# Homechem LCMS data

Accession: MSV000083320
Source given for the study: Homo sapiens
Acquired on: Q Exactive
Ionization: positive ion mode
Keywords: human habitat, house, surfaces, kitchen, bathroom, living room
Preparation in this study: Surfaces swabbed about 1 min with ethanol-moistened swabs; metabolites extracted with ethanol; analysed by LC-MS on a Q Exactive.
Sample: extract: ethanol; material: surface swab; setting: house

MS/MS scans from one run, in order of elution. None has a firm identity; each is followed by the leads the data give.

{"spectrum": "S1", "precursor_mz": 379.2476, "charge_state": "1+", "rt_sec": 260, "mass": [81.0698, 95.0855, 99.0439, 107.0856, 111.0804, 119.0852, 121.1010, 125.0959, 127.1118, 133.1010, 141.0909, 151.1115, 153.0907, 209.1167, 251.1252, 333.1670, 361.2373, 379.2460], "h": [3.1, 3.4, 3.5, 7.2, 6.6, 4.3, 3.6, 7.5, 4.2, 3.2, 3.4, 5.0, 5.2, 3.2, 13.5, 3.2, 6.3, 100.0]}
Likely formula C22H34O5 ([M+H]+, ion C22H35O5+).
Peak formulas, by exact mass: 81.0698 = C6H9+; 95.0855 = C7H11+; 99.0439 = C5H7O2+; 107.0856 = C8H11+; 111.0804 = C7H11O+; 119.0852 = C9H11+; 121.1010 = C9H13+; 125.0959 = C8H13O+; 127.1118 = C8H15O+; 133.1010 = C10H13+; 141.0909 = C8H13O2+; 151.1115 = C10H15O+; 153.0907 = C9H13O2+; 209.1167 = C12H17O3+; 361.2373 = C22H33O4+; 379.2460 = C22H35O5+ precursor

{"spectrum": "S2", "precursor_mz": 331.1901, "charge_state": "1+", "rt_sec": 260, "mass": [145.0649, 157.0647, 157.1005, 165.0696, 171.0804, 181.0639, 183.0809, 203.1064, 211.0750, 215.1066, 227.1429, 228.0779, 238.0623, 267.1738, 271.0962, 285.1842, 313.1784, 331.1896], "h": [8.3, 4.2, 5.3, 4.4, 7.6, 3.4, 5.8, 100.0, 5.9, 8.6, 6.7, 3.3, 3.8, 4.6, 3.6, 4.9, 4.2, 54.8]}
Tentatively 15-Hydroxy-7-oxodehydroabietic acid, CC(C)(O)c1ccc2c(c1)C(=O)CC1C(C)(C(=O)O)CCCC21C or a related isomer (C20H26O4, [M+H]+).
Structure candidates for C20H26O4 [M+H]+, most likely first: 0.40 15-Hydroxy-7-oxodehydroabietic acid, CC(C)(O)c1ccc2c(c1)C(=O)CC1C(C)(C(=O)O)CCCC21C; 0.60 not listed
Peak formulas, by exact mass: 145.0649 = C10H9O+; 157.0647 = C11H9O+; 157.1005 = C12H13+; 165.0696 = C13H9+; 171.0804 = C12H11O+; 183.0809 = C13H11O+; 203.1064 = C13H15O2+; 215.1066 = C14H15O2+; 227.1429 = C16H19O+; 267.1738 = C19H23O+; 285.1842 = C19H25O2+; 313.1784 = C20H25O3+; 331.1896 = C20H27O4+ precursor

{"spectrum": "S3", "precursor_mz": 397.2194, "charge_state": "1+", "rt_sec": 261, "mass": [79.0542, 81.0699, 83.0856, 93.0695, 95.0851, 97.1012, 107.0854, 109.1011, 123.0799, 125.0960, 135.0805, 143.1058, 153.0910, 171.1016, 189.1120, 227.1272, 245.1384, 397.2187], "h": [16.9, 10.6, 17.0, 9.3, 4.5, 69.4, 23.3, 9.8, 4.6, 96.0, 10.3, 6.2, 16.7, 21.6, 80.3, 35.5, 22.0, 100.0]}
Ion formula probably C19H34NaO7+. Another ion of the same compound would help confirm this.
Peak formulas, by exact mass: 79.0542 = C6H7+; 81.0699 = C6H9+; 83.0856 = C6H11+; 93.0695 = C7H9+; 95.0851 = C7H11+; 97.1012 = C7H13+; 107.0854 = C8H11+; 109.1011 = C8H13+; 123.0799 = C8H11O+; 125.0960 = C8H13O+; 135.0805 = C9H11O+; 143.1058 = C8H15O2+; 153.0910 = C9H13O2+; 171.1016 = C9H15O3+; 189.1120 = C9H17O4+; 227.1272 = C12H19O4+; 245.1384 = C12H21O5+; 397.2187 = C19H34NaO7+ precursor

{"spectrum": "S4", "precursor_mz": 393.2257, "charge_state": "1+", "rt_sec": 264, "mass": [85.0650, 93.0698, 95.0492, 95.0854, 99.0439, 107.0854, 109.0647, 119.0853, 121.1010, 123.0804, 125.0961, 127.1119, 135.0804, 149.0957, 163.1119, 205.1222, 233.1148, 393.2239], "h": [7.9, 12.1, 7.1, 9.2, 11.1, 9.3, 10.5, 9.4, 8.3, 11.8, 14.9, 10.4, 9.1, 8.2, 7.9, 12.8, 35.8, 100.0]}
Ion formula probably C20H34NaO6+. This scan alone may not settle the call.
Peak formulas, by exact mass: 85.0650 = C5H9O+; 93.0698 = C7H9+; 95.0492 = C6H7O+; 95.0854 = C7H11+; 99.0439 = C5H7O2+; 107.0854 = C8H11+; 109.0647 = C7H9O+; 119.0853 = C9H11+; 121.1010 = C9H13+; 123.0804 = C8H11O+; 125.0961 = C8H13O+; 127.1119 = C8H15O+; 135.0804 = C9H11O+; 149.0957 = C10H13O+; 163.1119 = C11H15O+; 205.1222 = C13H17O2+; 233.1148 = C12H18NaO3+; 393.2239 = C20H34NaO6+ precursor

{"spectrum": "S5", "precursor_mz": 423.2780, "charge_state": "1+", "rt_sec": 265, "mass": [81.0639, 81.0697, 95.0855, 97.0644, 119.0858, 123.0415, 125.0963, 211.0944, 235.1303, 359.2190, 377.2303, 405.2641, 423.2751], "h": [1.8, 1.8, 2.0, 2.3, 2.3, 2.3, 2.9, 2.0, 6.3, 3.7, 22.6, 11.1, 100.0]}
Ion formula probably C20H40NO8+. What was isolated is the M+1 isotope of that ion.

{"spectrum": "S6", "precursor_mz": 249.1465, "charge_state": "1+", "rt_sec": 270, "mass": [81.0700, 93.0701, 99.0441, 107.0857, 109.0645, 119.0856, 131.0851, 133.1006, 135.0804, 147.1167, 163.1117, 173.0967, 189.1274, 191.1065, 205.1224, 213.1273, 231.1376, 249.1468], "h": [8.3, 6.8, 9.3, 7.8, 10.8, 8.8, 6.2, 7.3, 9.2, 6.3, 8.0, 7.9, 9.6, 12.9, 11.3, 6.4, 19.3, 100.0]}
Likely formula C13H22O3 ([M+Na]+, ion C13H22NaO3+). Another ion of the same compound would help confirm this.
Peak formulas, by exact mass: 81.0700 = C6H9+; 93.0701 = C7H9+; 99.0441 = C5H7O2+; 107.0857 = C8H11+; 109.0645 = C7H9O+; 119.0856 = C9H11+; 131.0851 = C10H11+; 133.1006 = C10H13+; 135.0804 = C9H11O+; 147.1167 = C11H15+; 163.1117 = C11H15O+; 189.1274 = C13H17O+; 249.1468 = C13H22NaO3+ precursor

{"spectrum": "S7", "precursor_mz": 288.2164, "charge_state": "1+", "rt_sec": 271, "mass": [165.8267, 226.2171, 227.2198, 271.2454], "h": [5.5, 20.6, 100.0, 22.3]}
Ion formula probably C15H30NO4+. This scan alone may not settle the call. Much of the strong signal is not assigned to this ion.

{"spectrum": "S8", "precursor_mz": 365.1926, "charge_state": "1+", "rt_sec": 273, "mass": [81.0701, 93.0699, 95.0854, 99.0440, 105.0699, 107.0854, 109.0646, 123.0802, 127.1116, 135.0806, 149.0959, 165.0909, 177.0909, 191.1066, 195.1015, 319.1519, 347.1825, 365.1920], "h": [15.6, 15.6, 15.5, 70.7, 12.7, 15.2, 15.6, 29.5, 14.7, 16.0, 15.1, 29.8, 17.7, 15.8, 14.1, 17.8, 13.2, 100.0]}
Precursor loses H2O to 347.1825. By mass alone: 149.0959 C10H13O+, 135.0806 C9H11O+, 127.1116 C8H15O+, 123.0802 C8H11O+, 109.0646 C7H9O+, 107.0854 C8H11+, 105.0699 C8H9+, 99.0440 C5H7O2+, 95.0854 C7H11+, 93.0699 C7H9+, 81.0701 C6H9+. Tentative formulas, best first: C18H30NaO6+ 0.18; C15H29N2O8+ 0.11. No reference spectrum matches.

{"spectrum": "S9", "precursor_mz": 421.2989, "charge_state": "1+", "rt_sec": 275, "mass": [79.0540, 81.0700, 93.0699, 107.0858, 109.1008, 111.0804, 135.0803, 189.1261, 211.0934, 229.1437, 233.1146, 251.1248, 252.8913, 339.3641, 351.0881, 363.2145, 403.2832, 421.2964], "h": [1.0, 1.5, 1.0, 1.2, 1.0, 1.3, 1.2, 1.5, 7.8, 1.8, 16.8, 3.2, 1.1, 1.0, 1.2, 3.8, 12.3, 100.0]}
By mass alone: 135.0803 C9H11O+, 111.0804 C7H11O+, 109.1008 C8H13+, 107.0858 C8H11+, 93.0699 C7H9+, 81.0700 C6H9+, 79.0540 C6H7+. Formula: undetermined. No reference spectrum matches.

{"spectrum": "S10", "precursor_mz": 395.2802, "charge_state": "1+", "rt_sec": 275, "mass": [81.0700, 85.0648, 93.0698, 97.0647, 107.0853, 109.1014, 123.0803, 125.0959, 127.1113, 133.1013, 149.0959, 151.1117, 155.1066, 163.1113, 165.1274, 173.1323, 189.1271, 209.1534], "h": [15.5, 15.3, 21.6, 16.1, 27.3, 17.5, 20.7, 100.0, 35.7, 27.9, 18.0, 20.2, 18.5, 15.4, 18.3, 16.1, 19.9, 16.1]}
Tentative formulas, best first: C23H39O5+ 0.80; C24H35N4O+ 0.20. Under C23H39O5+: fragment formulas: 209.1534 C13H21O2+, 189.1271 C13H17O+, 173.1323 C13H17+, 165.1274 C11H17O+, 163.1113 C11H15O+, 155.1066 C9H15O2+, 151.1117 C10H15O+, 149.0959 C10H13O+, 133.1013 C10H13+, 127.1113 C8H15O+, 125.0959 C8H13O+, 123.0803 C8H11O+, 109.1014 C8H13+, 107.0853 C8H11+, 97.0647 C6H9O+, 93.0698 C7H9+, 85.0648 C5H9O+, 81.0700 C6H9+. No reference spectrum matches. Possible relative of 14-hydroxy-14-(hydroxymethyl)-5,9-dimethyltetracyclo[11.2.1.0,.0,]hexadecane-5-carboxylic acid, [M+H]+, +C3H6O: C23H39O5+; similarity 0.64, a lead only.

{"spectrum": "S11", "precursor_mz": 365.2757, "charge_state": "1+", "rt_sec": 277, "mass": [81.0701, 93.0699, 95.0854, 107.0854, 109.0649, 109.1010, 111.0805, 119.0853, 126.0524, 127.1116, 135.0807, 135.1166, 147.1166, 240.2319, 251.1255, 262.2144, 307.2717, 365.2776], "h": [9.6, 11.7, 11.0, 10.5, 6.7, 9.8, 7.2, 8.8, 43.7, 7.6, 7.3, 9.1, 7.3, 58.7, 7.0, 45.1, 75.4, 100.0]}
Likely Lauramidopropyl betaine, CCCCCCCCCCCC(=O)NCCC[N+](C)(C)CC(=O)[O-] or a close isomer (C19H38N2O3, [M+Na]+).
Structure candidates for C19H38N2O3 [M+Na]+, most likely first: 0.81 Lauramidopropyl betaine, CCCCCCCCCCCC(=O)NCCC[N+](C)(C)CC(=O)[O-]; 0.19 not listed
Peak formulas, by exact mass: 81.0701 = C6H9+; 93.0699 = C7H9+; 95.0854 = C7H11+; 107.0854 = C8H11+; 109.0649 = C7H9O+; 109.1010 = C8H13+; 111.0805 = C7H11O+; 119.0853 = C9H11+; 126.0524 = C4H9NNaO2+; 127.1116 = C8H15O+; 135.0807 = C9H11O+; 135.1166 = C10H15+; 147.1166 = C11H15+; 240.2319 = C15H30NO+; 262.2144 = C15H29NNaO+; 307.2717 = C17H36N2NaO+; 365.2776 = C19H38N2NaO3+ precursor

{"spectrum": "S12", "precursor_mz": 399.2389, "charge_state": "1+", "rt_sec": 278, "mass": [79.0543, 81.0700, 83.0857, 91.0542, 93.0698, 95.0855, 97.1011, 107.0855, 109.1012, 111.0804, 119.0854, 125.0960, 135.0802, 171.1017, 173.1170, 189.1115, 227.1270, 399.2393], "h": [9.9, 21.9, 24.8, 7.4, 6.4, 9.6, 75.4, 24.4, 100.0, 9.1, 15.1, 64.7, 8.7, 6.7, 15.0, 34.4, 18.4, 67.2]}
Likely formula C21H34O7 ([M+H]+, ion C21H35O7+).
Peak formulas, by exact mass: 79.0543 = C6H7+; 81.0700 = C6H9+; 83.0857 = C6H11+; 91.0542 = C7H7+; 93.0698 = C7H9+; 95.0855 = C7H11+; 97.1011 = C7H13+; 107.0855 = C8H11+; 109.1012 = C8H13+; 111.0804 = C7H11O+; 119.0854 = C9H11+; 125.0960 = C8H13O+; 135.0802 = C9H11O+; 171.1017 = C9H15O3+; 173.1170 = C9H17O3+; 189.1115 = C9H17O4+; 227.1270 = C12H19O4+; 399.2393 = C21H35O7+ precursor

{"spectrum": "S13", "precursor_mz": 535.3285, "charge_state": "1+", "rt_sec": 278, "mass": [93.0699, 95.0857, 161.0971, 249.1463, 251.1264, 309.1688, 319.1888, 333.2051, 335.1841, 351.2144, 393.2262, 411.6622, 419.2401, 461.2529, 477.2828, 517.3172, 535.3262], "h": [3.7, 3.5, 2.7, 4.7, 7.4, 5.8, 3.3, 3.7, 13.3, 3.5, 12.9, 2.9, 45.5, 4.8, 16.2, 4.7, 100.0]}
Precursor loses H2O to 517.3172. By mass alone: 95.0857 C7H11+, 93.0699 C7H9+. Formula: undetermined. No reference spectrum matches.

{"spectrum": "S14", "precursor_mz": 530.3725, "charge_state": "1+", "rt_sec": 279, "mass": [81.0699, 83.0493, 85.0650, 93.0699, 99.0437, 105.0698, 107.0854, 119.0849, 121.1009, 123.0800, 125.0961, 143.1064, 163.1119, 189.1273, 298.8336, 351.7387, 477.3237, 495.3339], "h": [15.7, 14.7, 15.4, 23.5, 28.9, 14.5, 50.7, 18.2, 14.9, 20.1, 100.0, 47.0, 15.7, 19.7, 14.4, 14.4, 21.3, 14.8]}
Precursor loses H2O + NH3 to 495.3339. By mass alone: 163.1119 C11H15O+, 143.1064 C8H15O2+, 125.0961 C8H13O+, 123.0800 C8H11O+, 121.1009 C9H13+, 119.0849 C9H11+, 107.0854 C8H11+, 105.0698 C8H9+, 99.0437 C5H7O2+, 93.0699 C7H9+, 85.0650 C5H9O+, 83.0493 C5H7O+, 81.0699 C6H9+. Formula: undetermined. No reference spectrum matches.

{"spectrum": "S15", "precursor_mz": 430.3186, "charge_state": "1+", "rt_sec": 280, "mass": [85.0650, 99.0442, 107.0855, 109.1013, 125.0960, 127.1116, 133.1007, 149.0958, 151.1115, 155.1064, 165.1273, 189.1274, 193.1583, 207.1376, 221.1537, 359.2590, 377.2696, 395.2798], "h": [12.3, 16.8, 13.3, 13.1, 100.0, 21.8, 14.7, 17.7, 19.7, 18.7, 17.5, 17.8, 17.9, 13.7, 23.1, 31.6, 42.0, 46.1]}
Likely formula C23H40O6 ([M+NH4]+, ion C23H44NO6+).
Peak formulas, by exact mass: 85.0650 = C5H9O+; 99.0442 = C5H7O2+; 107.0855 = C8H11+; 109.1013 = C8H13+; 125.0960 = C8H13O+; 127.1116 = C8H15O+; 133.1007 = C10H13+; 149.0958 = C10H13O+; 151.1115 = C10H15O+; 155.1064 = C9H15O2+; 165.1273 = C11H17O+; 189.1274 = C13H17O+; 193.1583 = C13H21O+; 207.1376 = C13H19O2+; 221.1537 = C14H21O2+; 359.2590 = C23H35O3+; 377.2696 = C23H37O4+; 395.2798 = C23H39O5+
